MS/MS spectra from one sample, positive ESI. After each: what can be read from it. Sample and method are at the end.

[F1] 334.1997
334.1996	100	C17H29NNaO4+ (precursor)
317.1752	11
299.1645	5
271.1701	5
316.1965	3
316.1603	3
243.1384	3	C16H19O2+ (loss of CH10NNaO2)
316.2637	3
121.1014	3	C9H13+
81.0698	3	C6H9+
257.1551	3
267.1964	3	C16H27O3+ (loss of CH2NNaO)
317.1401	3
159.1166	3	C12H15+
288.2027	2
95.0857	2	C7H11+
95.0494	2	C6H7O+
93.0699	2	C7H9+
105.0704	2	C8H9+
145.1007	2	C11H13+
274.1508	2
225.1273	2	C16H17O+
171.1172	2	C13H15+
135.1171	2	C10H15+
215.1426	2	C15H19O+
187.1474	2	C14H19+
123.0804	2	C8H11O+
187.1119	2
83.0494	2	C5H7O+
119.0863	2	C9H11+
109.0652	1	C7H9O+
111.0808	1	C7H11O+
107.0854	1	C8H11+
ID: Composition C17H29NNaO4+; not identified further. Another ion of the same compound would help confirm this. Eluted at 8.8 min.

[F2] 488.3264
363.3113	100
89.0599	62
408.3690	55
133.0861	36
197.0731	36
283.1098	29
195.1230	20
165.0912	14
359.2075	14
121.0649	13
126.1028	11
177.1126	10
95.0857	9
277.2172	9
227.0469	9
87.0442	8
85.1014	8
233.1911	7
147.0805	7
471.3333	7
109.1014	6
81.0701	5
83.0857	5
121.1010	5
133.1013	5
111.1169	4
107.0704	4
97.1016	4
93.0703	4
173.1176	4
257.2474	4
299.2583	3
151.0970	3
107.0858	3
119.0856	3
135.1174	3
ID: Precursor loses SO3 to 408.3690. Small ions: 165.0912 C10H13O2+, 133.0861 C6H13O3+, 126.1028 C6H12N3+, 121.0649 C8H9O+, 109.1014 C8H13+, 95.0857 C7H11+, 89.0599 C4H9O2+, 87.0442 C4H7O2+, 85.1014 C6H13+, 83.0857 C6H11+, 81.0701 C6H9+. Eluted at 11.5 min.

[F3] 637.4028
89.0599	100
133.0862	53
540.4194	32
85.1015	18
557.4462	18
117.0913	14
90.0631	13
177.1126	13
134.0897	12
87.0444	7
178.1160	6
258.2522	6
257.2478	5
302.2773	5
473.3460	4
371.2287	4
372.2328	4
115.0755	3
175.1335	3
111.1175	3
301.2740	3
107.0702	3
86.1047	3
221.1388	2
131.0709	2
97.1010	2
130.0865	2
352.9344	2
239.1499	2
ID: [M+NH4]+ of C28H58O12S; a weak lead is CCCCCCCCCCCCOCCOCCOCCOCCOCCOCCOCCOCCOS(=O)(=O)O or something close to it. Likely class: Organic sulfuric acids and derivatives. What was isolated is the M+1 isotope of that ion. Eluted at 11.7 min.

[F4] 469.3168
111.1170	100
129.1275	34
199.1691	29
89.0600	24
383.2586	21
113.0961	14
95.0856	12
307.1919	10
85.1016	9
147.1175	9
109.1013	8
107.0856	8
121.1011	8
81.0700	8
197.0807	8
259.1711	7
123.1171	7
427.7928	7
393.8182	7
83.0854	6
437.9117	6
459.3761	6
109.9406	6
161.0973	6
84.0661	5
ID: Ranked ion formulas (unconfirmed): C26H45O7+ (81% of fragment height). The first would be C26H44O7 as [M+H]+. Assuming C26H45O7+: peaks explained: 383.2586 C25H35O3+, 199.1691 C12H23O2+, 197.0807 C10H13O4+, 147.1175 C11H15+, 129.1275 C8H17O+, 123.1171 C9H15+, 121.1011 C9H13+, 113.0961 C7H13O+, 111.1170 C8H15+, 109.1013 C8H13+, 107.0856 C8H11+, 95.0856 C7H11+, 85.1016 C6H13+, 83.0854 C6H11+, 81.0700 C6H9+. Eluted at 11.3 min.

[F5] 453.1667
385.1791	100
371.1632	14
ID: Ranked ion formulas (unconfirmed): C19H30N2NaO7S+ (75% of fragment height). Eluted at 12.2 min.

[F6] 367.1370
367.1354	100	C16H24NaO8+ (precursor)
303.1581	13
349.1640	12
331.1527	11
289.1420	10	C15H22NaO4+ (loss of CH2O4)
243.1385	9
321.1710	9
229.1224	9	C15H17O2+
271.1324	8
275.1267	8	C14H20NaO4+ (loss of C2H4O4)
201.1274	7	C14H17O+
159.1173	7	C12H15+
145.1008	7	C11H13+
187.1113	7	C13H15O+
307.1553	7
133.1013	7	C10H13+
285.1466	7
350.1687	7
257.1548	7
304.1605	6
157.1009	6	C12H13+
171.1163	6	C13H15+
121.1010	6	C9H13+
177.0903	6	C11H13O2+
247.1315	6	C13H20NaO3+
185.1320	6	C14H17+
331.1888	6
215.1426	6	C15H19O+
191.1060	6	C12H15O2+
107.0853	6	C8H11+
119.0855	6	C9H11+
175.1111	6	C12H15O+
137.0957	6	C9H13O+
95.0854	6	C7H11+
173.0958	5	C12H13O+
332.1561	5
ID: Ion formula probably C16H24NaO8+. Another ion of the same compound would help confirm this. Eluted at 7.3 min.

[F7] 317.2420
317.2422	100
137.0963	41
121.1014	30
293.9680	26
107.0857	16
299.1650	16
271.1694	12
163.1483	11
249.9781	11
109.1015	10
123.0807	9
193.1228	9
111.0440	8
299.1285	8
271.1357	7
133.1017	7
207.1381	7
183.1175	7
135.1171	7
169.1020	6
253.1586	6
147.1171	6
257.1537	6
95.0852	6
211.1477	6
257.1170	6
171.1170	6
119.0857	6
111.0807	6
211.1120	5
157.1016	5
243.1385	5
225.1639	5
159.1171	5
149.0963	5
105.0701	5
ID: Small ions: 111.0807 C7H11O+, 111.0440 C6H7O2+, 109.1015 C8H13+, 107.0857 C8H11+, 105.0701 C8H9+, 95.0852 C7H11+. Eluted at 7.5 min.

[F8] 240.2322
240.2324	100	C15H30NO+ (precursor)
128.1071	79	C7H14NO+
112.1121	67	C7H14N+
212.2010	39	C13H26NO+ (loss of C2H4)
140.1071	26	C8H14NO+
113.0961	20	C7H13O+
83.0857	15	C6H11+
158.1177	12
130.1226	11	C7H16NO+
149.0961	9
95.0856	7	C7H11+
91.0541	4	C7H7+
183.1743	4	C12H23O+ (loss of C3H7N)
109.1012	4	C8H13+
101.0962	4	C6H13O+
81.0700	3	C6H9+
121.0648	3
85.1014	2
195.1942	2
164.0789	2
ID: Ion formula probably C15H30NO+. Eluted at 9.1 min.

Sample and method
Source given for the study: environmental samples
Mass spectrometer: Q Exactive
Sample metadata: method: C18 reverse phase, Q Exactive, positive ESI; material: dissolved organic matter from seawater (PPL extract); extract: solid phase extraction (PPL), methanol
Dataset: Lab ETNP 2017 and 2018
